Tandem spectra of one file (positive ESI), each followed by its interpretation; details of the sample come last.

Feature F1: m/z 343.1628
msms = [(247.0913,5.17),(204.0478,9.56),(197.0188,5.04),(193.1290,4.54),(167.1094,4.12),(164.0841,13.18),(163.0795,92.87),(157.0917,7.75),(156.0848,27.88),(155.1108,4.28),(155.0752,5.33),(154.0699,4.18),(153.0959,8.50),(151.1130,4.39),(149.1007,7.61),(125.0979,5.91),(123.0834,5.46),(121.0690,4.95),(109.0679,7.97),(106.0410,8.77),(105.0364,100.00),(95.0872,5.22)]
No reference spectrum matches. No formula scored well. By mass alone: 125.0979 C8H13O+, 95.0872 C7H11+. Retention 4.9 min.

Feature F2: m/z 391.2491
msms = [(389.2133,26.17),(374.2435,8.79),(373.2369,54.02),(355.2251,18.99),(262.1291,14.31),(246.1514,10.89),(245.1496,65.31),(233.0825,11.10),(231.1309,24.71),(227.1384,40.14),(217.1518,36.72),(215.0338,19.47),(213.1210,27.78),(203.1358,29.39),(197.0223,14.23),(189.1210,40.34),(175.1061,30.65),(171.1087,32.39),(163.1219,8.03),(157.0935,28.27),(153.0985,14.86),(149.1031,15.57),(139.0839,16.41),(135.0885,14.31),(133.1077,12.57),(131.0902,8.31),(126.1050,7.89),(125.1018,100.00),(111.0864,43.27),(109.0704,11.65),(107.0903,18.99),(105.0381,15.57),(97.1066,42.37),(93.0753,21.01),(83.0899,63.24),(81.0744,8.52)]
Tentative composition C21H36NaO5+. Another ion of the same compound would help confirm this. Some main peaks are unassigned, so the spectrum may be mixed. Retention 4.4 min.

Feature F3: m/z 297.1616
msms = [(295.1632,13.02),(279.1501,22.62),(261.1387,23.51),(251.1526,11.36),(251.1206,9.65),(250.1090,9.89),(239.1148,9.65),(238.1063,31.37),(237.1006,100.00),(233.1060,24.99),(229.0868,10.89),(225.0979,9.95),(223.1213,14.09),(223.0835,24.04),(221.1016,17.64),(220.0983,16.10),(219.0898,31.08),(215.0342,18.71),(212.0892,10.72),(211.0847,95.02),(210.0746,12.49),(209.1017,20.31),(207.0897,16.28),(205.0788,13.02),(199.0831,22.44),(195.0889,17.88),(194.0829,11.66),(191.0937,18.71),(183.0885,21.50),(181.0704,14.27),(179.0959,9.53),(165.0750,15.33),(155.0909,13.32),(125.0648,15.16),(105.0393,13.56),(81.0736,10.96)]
Fragment formulas: 237.1006 C15H13N2O+, 219.0898 C15H11N2+, 211.0847 C13H11N2O+. Likely formula C18H20N2O2 ([M+H]+, ion C18H21N2O2+). (p = 0.72). Retention 3.2 min.

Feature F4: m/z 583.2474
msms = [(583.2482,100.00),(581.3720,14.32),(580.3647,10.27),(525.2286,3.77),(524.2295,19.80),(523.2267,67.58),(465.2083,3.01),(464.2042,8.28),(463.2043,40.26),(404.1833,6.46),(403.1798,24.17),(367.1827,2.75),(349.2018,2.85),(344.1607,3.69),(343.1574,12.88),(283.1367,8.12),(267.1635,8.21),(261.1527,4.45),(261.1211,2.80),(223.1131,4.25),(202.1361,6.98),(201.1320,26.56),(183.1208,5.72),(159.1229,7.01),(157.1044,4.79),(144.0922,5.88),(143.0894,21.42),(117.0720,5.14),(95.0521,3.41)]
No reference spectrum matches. No formula scored well. Mass differences fit C2H4O2 to 523.2267, C6H12O6 to 403.1798. Retention 5.1 min.

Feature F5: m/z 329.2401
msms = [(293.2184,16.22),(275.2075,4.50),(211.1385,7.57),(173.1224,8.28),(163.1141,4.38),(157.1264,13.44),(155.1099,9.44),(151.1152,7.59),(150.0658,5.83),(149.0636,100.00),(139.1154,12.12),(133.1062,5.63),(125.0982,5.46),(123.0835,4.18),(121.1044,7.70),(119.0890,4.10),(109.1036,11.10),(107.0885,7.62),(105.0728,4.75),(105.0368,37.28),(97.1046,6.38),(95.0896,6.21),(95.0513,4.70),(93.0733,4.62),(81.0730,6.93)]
Tentative composition C17H33N2O4+. The call may need more than this one scan. Some main peaks are unassigned, so the spectrum may be mixed. Retention 5.0 min.

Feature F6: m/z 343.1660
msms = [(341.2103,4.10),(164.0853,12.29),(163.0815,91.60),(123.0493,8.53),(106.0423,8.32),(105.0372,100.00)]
Tentative composition C19H23N2O4+. Another ion of the same compound would help confirm this. Some main peaks are unassigned, so the spectrum may be mixed. Retention 2.8 min.

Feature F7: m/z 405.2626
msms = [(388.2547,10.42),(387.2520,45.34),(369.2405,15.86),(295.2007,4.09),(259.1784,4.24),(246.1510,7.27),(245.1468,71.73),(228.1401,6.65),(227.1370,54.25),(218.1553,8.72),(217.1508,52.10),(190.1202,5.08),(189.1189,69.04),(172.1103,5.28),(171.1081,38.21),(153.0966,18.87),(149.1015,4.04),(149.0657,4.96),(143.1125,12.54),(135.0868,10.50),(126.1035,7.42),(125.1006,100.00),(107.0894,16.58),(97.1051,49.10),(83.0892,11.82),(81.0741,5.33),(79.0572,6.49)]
Tentative composition C24H37O5+. A better scan would help confirm this. Some main peaks are unassigned, so the spectrum may be mixed. Retention 4.7 min.

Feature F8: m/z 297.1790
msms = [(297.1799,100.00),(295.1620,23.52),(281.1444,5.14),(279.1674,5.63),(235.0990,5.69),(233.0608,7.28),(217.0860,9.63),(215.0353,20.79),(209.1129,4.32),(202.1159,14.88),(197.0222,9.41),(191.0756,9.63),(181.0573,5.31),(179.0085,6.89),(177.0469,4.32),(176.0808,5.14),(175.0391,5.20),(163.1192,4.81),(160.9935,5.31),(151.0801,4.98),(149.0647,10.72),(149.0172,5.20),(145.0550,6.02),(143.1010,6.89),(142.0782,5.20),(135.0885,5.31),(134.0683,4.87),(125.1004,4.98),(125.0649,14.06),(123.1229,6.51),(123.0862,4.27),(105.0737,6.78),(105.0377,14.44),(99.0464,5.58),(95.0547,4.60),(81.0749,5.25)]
Tentative composition C15H25N2O4+. A better scan would help confirm this. Retention 3.1 min.

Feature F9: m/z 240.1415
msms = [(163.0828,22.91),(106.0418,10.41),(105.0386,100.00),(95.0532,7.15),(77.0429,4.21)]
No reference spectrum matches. Formula candidates: C13H22NOS+ (60% of fragment height). Retention 4.5 min.

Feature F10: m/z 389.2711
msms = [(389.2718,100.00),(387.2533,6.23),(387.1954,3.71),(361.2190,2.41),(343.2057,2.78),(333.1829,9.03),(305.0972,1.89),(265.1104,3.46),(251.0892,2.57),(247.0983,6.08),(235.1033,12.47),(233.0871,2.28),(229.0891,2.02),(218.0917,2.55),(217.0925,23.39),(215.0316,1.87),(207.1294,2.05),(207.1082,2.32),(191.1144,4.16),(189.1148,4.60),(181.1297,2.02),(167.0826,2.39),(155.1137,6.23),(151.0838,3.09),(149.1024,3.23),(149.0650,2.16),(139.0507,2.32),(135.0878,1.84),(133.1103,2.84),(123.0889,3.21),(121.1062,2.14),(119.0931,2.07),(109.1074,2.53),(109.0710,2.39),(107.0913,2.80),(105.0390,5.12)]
Tentative composition C24H37O4+. A better scan would help confirm this. Retention 4.2 min.

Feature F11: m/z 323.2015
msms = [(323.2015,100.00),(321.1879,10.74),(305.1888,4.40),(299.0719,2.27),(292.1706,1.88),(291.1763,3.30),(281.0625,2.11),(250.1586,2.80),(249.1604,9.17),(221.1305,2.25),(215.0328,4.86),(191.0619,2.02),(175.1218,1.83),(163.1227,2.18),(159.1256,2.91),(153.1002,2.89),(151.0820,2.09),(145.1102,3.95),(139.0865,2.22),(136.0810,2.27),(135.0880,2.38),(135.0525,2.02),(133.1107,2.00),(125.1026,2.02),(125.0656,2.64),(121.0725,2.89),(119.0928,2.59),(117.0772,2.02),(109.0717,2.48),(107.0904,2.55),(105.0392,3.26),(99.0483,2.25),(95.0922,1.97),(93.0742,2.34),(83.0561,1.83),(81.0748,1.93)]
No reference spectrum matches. No formula scored well. Mass differences fit H2O to 305.1888, CH4O to 291.1763. Retention 4.1 min.

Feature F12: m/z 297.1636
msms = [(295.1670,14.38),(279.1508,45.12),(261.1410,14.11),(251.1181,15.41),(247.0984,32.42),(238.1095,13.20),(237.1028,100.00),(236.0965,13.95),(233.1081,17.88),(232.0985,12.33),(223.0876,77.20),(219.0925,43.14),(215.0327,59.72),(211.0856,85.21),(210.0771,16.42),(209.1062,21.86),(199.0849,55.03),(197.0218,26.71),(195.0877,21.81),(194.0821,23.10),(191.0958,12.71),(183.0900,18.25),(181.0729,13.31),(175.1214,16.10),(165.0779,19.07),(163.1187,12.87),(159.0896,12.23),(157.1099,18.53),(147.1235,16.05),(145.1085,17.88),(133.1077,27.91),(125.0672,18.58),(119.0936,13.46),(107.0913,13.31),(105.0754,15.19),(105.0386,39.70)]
Likely formula C18H20N2O2 ([M+H]+, ion C18H21N2O2+). (p = 0.72). Retention 3.8 min.

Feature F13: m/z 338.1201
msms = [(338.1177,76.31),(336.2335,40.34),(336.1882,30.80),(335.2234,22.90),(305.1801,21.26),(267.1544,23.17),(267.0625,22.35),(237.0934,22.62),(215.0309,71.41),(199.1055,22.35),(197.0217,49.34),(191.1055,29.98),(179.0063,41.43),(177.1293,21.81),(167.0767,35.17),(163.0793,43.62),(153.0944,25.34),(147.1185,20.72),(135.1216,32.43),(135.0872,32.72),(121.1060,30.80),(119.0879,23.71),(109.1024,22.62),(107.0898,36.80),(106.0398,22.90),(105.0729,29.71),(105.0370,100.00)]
Tentative composition C16H15F2N5Na+. Retention 4.7 min.

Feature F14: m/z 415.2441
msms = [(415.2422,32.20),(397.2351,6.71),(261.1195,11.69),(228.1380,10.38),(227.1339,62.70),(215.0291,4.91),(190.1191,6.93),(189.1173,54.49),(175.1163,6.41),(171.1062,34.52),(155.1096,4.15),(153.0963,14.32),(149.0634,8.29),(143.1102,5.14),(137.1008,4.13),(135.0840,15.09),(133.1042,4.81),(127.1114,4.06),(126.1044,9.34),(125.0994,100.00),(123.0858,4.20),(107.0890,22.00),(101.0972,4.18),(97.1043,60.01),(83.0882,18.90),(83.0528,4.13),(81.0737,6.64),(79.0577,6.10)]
Tentative composition C23H36NaO5+. Another ion of the same compound would help confirm this. Some main peaks are unassigned, so the spectrum may be mixed. Retention 4.9 min.

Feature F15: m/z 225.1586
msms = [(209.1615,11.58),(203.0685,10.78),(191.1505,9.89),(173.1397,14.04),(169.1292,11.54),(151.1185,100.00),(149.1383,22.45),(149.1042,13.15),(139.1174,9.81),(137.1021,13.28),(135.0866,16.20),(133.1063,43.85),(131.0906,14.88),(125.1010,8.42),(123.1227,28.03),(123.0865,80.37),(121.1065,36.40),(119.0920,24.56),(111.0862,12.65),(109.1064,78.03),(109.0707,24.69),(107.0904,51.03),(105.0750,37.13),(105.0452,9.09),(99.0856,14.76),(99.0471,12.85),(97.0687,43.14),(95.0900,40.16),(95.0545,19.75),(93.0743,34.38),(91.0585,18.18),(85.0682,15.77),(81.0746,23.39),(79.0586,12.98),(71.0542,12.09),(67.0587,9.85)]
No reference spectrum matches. No formula scored well. By mass alone: 149.1383 C5H17N4O+. Retention 3.3 min.

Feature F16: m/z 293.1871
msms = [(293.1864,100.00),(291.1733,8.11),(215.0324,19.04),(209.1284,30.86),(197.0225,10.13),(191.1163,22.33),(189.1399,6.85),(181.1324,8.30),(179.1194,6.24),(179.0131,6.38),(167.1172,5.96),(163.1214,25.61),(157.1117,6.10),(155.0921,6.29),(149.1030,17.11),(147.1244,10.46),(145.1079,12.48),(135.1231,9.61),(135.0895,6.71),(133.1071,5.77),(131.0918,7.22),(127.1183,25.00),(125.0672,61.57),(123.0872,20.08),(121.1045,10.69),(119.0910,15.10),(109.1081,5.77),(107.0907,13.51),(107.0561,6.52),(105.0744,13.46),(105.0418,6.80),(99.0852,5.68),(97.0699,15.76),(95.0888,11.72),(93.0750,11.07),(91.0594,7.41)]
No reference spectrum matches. No formula scored well. By mass alone: 147.1244 C5H15N4O+. Retention 4.3 min.

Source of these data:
Organism or sample type: Homo sapiens
Mass spectrometer: maXis
Preparation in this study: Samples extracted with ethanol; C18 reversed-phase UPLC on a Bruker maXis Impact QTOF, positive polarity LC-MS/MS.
Material: oral cavity swab
Clinical group: healthy late preterm infant
Method: C18 RP-UPLC maXis Impact positive mode
